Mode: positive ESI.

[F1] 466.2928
mz[76.0760]=14 [C3H10NO+] mz[81.0702]=5 [C6H9+] mz[93.0701]=6 [C7H9+] mz[95.0856]=15 [C7H11+] mz[97.0649]=22 [C6H9O+]
mz[99.0438]=20 [C5H7O2+] mz[101.0601]=11 [C5H9O2+] mz[111.0801]=9 [C7H11O+] mz[113.0595]=11 [C6H9O2+] mz[115.0756]=15 [C6H11O2+]
mz[121.1018]=9 [C9H13+] mz[123.0417]=9 mz[131.0704]=8 [C6H11O3+] mz[231.8667]=6 mz[311.2577]=100 [C19H35O3+]
Call: Probably LPE 17:1, C22H44NO7P, as [M+H]+. It comes off at 594 s.

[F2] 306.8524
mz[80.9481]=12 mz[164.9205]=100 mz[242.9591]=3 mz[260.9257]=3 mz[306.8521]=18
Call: Likely inorganic or metal-containing ion. It comes off at 46 s.

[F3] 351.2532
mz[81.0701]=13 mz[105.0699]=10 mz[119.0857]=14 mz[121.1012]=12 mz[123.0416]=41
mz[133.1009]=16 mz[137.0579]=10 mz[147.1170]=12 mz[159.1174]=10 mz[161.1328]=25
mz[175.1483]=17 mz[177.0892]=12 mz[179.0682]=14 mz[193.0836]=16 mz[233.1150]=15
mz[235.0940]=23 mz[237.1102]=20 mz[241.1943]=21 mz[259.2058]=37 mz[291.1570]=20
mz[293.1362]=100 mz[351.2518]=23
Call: Ion formula C21H35O4+; adduct and structure open. It comes off at 567 s.

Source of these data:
Source given for the study: Coral
Acquired on: Q Exactive
Study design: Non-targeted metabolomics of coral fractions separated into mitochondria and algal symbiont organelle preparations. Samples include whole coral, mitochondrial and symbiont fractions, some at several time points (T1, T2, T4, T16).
Study: Coral Organelles
